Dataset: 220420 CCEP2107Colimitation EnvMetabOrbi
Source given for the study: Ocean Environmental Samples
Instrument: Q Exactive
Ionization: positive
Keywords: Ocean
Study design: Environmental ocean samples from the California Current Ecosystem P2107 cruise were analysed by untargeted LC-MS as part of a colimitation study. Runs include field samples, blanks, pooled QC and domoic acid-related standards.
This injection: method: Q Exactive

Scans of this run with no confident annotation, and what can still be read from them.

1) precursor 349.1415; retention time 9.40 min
major [>40%] at m/z 107.0856 [C8H11+],129.0700 [C10H9+],161.0964 [C11H13O+],189.0911 [C12H13O2+],203.1068 [C13H15O2+],217.0863,229.1228 [C15H17O2+],249.1123 [C14H17O4+].
moderate [10-40%] at m/z 119.0856 [C9H11+],143.0856 [C11H11+],147.0807 [C10H11O+],221.1165 [C13H17O3+],257.1174,263.1275 [C15H19O4+ (C2H7KO lost)],271.1694,289.1437,317.1384,317.1752.
Annotation?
C17H26KO5+; most likely C17H26O5 as [M+K]+. No structure assigned. Another ion of the same compound would help confirm this. (p = 0.79)

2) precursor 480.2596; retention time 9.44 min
major [>40%] at m/z 81.0701 [C6H9+],93.0701 [C7H9+],95.0857 [C7H11+],107.0857 [C8H11+],109.0649 [C7H9O+],119.0857 [C9H11+],121.1013 [C9H13+],123.0806 [C8H11O+],133.1014 [C10H13+],135.0808 [C9H11O+],145.1014 [C11H13+],157.1011 [C12H13+],173.0960 [C12H13O+],353.1742 [C22H25O4+],371.1859 [C22H27O5+],385.2042,413.1939,431.2107.
What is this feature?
C25H38NO8+; most likely C25H34O8 as [M+NH4]+. No structure assigned. (p = 0.95)

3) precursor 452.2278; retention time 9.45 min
major [>40%] at m/z 81.0702 [C6H9+],95.0857 [C7H11+],105.0701 [C8H9+],107.0856 [C8H11+],109.0650 [C7H9O+],119.0856 [C9H11+],121.1012 [C9H13+],133.1012 [C10H13+],283.1334,297.1488,325.1437 [C20H21O4+],343.1545 [C20H23O5+],357.1692 [C21H25O5+ (C2H9NO3 lost)],357.2070 [C22H29O4+ (CH5NO4 lost)],375.1801 [C21H27O6+ (C2H7NO2 lost)],385.1635,385.2021,403.1715.
What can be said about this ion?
C23H34NO8+; most likely C23H30O8 as [M+NH4]+. No structure assigned. Class: Prenol lipids. (p = 0.92)

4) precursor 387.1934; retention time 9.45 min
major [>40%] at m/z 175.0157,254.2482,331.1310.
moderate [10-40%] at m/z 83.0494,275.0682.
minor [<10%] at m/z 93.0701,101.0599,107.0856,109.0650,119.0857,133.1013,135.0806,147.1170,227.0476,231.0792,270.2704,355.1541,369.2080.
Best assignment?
C21H27N2O5+; most likely C21H26N2O5 as [M+H]+. No structure assigned.

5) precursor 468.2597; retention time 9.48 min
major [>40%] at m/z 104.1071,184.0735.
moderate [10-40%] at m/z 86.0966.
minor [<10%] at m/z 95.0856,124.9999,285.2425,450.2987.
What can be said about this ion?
Small ions: 104.1071 C5H14NO+, 86.0966 C5H12N+. Ranked ion formulas (unconfirmed): C24H38NO8+, score 0.61. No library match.

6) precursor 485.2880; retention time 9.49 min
major [>40%] at m/z 285.2426 [C17H33O3+].
moderate [10-40%] at m/z 139.0155 [C3H8O4P+],313.2738 [C19H37O3+],405.2403 [C20H38O6P+ (C2H8O3 lost)].
minor [<10%] at m/z 81.0701 [C6H9+],83.0857,85.1013 [C6H13+],95.0856 [C7H11+],97.1012,98.9842,109.1013 [C8H13+],121.0683,123.1168,177.0312 [C6H10O4P+],195.0419,201.0346,211.2058,213.0523 [C6H14O6P+].
Best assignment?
Likely the lipid LPG 16:0 (C22H45O9P, [M+H]+). (p = 0.79)

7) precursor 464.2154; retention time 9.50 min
major [>40%] at m/z 330.1062 [C20H16N3S+],331.1143 [C20H17N3S+•],373.1617 [C23H23N3S+•],421.1612 [C27H23N3S+•],464.2152 [precursor].
moderate [10-40%] at m/z 95.0856 [C7H11+],107.0855 [C8H11+],119.0857 [C9H11+],145.1015 [C11H13+],240.0591 [C13H10N3S+],415.1685,422.1687 [C27H24N3S+ (C3H6 lost)],429.2303.
minor [<10%] at m/z 93.0700 [C7H9+],109.0650,109.1013 [C8H13+],135.0806,157.1012 [C12H13+].
What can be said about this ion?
C30H30N3S+; most likely C30H29N3S as [M+H]+. No structure assigned. A better scan would help confirm this. (p = 0.72)

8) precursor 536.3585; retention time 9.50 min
major [>40%] at m/z 187.0967 [C9H15O4+].
moderate [10-40%] at m/z 104.1071 [C5H14NO+],155.0704 [C8H11O3+],359.1706,536.3585 [precursor].
minor [<10%] at m/z 81.0702,83.0494 [C5H7O+],95.0492,105.0700,107.0857 [C8H11+],109.0649 [C7H9O+],111.0442 [C6H7O2+],115.0755 [C6H11O2+],119.0858 [C9H11+],132.1021 [C6H14NO2+],133.1013 [C10H13+],135.0808 [C9H11O+],145.1014 [C11H13+].
Annotation?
[M+H]+ of C30H49NO7; probably LDGCC 20:5, CCC=CCC=CCC=CCC=CCC=CCCCC(=O)OCC(O)COC(OCC[N+](C)(C)C)C(=O)[O-] or a near isomer. (p = 0.79).
Chance of each structure for C30H49NO7 [M+H]+: LDGCC 20:5, CCC=CCC=CCC=CCC=CCC=CCCCC(=O)OCC(O)COC(OCC[N+](C)(C)C)C(=O)[O-]: 0.27 | not listed: 0.73

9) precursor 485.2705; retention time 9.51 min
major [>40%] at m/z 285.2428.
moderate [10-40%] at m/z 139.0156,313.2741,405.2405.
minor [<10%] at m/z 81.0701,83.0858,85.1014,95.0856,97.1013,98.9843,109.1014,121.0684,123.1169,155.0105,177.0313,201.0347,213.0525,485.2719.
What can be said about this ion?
Small ions: 95.0856 C7H11+, 85.1014 C6H13+, 81.0701 C6H9+. Formula: undetermined. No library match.

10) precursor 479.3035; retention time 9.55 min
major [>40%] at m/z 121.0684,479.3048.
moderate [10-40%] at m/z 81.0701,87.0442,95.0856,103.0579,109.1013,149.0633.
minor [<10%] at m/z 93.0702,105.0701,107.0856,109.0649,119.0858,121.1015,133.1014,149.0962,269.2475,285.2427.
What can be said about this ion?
Ranked ion formulas (unconfirmed): C24H47O7S+, score 0.79. The first would be C24H46O7S as [M+H]+. Assuming C24H47O7S+: main product ions: 285.2427 C17H33O3+, 269.2475 C17H33O2+, 149.0962 C10H13O+, 149.0633 C6H13O2S+, 133.1014 C10H13+, 121.1015 C9H13+, 121.0684 C5H13OS+, 119.0858 C9H11+, 109.1013 C8H13+, 109.0649 C7H9O+, 107.0856 C8H11+, 105.0701 C8H9+, 103.0579 C5H11S+, 95.0856 C7H11+, 93.0702 C7H9+, 87.0442 C4H7O2+, 81.0701 C6H9+. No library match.

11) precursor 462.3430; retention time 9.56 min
major [>40%] at m/z 104.1071 [C5H14NO+],462.3430 [precursor].
moderate [10-40%] at m/z 132.1021 [C6H14NO2+].
minor [<10%] at m/z 86.0966,95.0857,107.0857,109.1012,119.0857,121.1014.
What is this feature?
[M+H]+ of C24H47NO7; a weak lead is LDGCC 14:0, CCCCCCCCCCCCCC(=O)OCC(O)COC(OCC[N+](C)(C)C)C(=O)[O-] or something close to it. (p = 0.65).
Chance of each structure for C24H47NO7 [M+H]+: LDGCC 14:0, CCCCCCCCCCCCCC(=O)OCC(O)COC(OCC[N+](C)(C)C)C(=O)[O-]: 0.44 | not listed: 0.56

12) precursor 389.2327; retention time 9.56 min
major [>40%] at m/z 187.1120 [C13H15O+].
moderate [10-40%] at m/z 389.2336 [precursor].
minor [<10%] at m/z 93.0700 [C7H9+],95.0857 [C7H11+],107.0857 [C8H11+],119.0857 [C9H11+],133.1014 [C10H13+],159.1171 [C12H15+],173.0963 [C12H13O+],199.1121 [C14H15O+],209.1331 [C16H17+],237.1292,269.1892,297.1493,311.1646 [C20H23O3+ (C3H10O2 lost)],329.1753 [C20H25O4+ (C3H8O lost)],357.1702,371.1824.
Which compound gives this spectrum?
C23H33O5+; most likely C23H32O5 as [M+H]+. No structure assigned. Class: Prenol lipids. (p = 0.84)

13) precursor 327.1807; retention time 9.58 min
major [>40%] at m/z 161.0962 [C11H13O+],189.0911,203.1068,217.1227 [C14H17O2+],221.1168 [C13H17O3+],231.1016 [C14H15O3+ (C3H12O3 lost)],235.1321,263.1279 [C15H19O4+ (C2H8O2 lost)].
moderate [10-40%] at m/z 107.0856 [C8H11+],133.1014 [C10H13+],143.0857 [C11H11+],147.0805 [C10H11O+],157.1012 [C12H13+],175.1120 [C12H15O+],185.0964,213.0914 [C14H13O2+],245.1173 [C15H17O3+ (C2H10O3 lost)],267.1380.
What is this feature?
C17H27O6+; most likely C17H26O6 as [M+H]+. No structure assigned. A better scan would help confirm this. (p = 0.91)

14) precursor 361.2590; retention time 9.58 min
major [>40%] at m/z 81.0702 [C6H9+],83.0494 [C5H7O+],93.0701 [C7H9+],105.0700 [C8H9+],107.0856 [C8H11+],109.1013 [C8H13+],119.0857 [C9H11+],133.0648 [C9H9O+],133.1014 [C10H13+],151.1120 [C10H15O+],153.0912 [C9H13O2+],159.1170 [C12H15+],241.1224,269.1541,283.1698,285.1490,301.1807,329.1758.
Best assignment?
C19H37O6+; most likely C19H36O6 as [M+H]+. No structure assigned. A better scan would help confirm this. (p = 0.91)

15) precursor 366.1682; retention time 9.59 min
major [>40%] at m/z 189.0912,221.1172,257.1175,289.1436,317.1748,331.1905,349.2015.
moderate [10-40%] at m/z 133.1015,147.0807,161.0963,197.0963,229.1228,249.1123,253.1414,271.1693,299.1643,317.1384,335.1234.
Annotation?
Probably not a sample metabolite as such: calcium adduct ion, CaC16H31O5Na+. (p = 0.64)
